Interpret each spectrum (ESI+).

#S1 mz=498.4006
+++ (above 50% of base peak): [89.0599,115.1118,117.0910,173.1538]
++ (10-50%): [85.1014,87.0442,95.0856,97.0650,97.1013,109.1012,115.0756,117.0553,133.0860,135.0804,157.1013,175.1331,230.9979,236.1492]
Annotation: Ion formula C25H56NO8+; adduct and structure open. This scan alone may not settle the call. Confidence 0.92. tR 622 s.
Fragment ions: 85.1014 C6H13+ | 87.0442 C4H7O2+ | 89.0599 C4H9O2+ | 95.0856 C7H11+ | 97.0650 C6H9O+ | 97.1013 C7H13+ | 109.1012 C8H13+ | 115.0756 C6H11O2+ | 115.1118 C7H15O+ | 117.0553 C5H9O3+ | 117.0910 C6H13O2+ | 133.0860 C6H13O3+ | 135.0804 C9H11O+ | 157.1013 C12H13+ | 173.1538 C10H21O2+ | 175.1331 C9H19O3+ | 236.1492 C10H22NO5+

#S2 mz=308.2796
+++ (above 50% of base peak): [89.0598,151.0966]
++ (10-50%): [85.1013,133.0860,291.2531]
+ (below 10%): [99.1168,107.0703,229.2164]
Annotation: [M+NH4]+ of C16H34O4; a weak lead is 2-[2-(2-decoxyethoxy)ethoxy]ethanol, CCCCCCCCCCOCCOCCOCCO or something close to it. Confidence 0.56. tR 624 s.
Fragment ions: 85.1013 C6H13+ | 107.0703 C4H11O3+ | 151.0966 C6H15O4+ | 291.2531 C16H35O4+ loss of NH3
Structure candidates for C16H34O4 [M+NH4]+, most likely first: 2-[2-(2-decoxyethoxy)ethoxy]ethanol, CCCCCCCCCCOCCOCCOCCO (56%) | 2-[2-[2-(8-methylnonoxy)ethoxy]ethoxy]ethanol, CC(C)CCCCCCCOCCOCCOCCO (11%) | other (33%)

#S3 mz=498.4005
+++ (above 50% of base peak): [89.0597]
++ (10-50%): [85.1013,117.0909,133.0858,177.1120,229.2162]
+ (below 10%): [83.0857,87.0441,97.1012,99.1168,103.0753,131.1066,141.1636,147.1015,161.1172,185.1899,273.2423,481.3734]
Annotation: [M+NH4]+ of C25H52O8; a weak lead is CCCCCCCCCCCOCCOCCOCCOCCOCCOCCOCCO or something close to it. Likely class: Organooxygen compounds. Confidence 0.51. tR 630 s.
Fragment ions: 83.0857 C6H11+ | 85.1013 C6H13+ | 87.0441 C4H7O2+ | 89.0597 C4H9O2+ | 99.1168 C7H15+ | 117.0909 C6H13O2+ | 131.1066 C7H15O2+ | 133.0858 C6H13O3+ | 141.1636 C10H21+ | 177.1120 C8H17O4+ | 185.1899 C12H25O+ | 229.2162 C14H29O2+ | 273.2423 C16H33O3+ | 481.3734 C25H53O8+ loss of NH3

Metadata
Source given for the study: environmental samples
Instrument: Q Exactive
Preparation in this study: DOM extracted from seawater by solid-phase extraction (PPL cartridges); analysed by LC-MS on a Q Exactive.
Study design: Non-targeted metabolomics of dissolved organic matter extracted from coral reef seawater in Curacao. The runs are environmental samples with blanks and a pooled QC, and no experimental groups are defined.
Method: Q Exactive LC-MS
Extract: solid-phase extraction (PPL)
Setting: coral reef
Material: coral reef seawater dissolved organic matter
Study: DOM - Curacao Coral Reef
Tags: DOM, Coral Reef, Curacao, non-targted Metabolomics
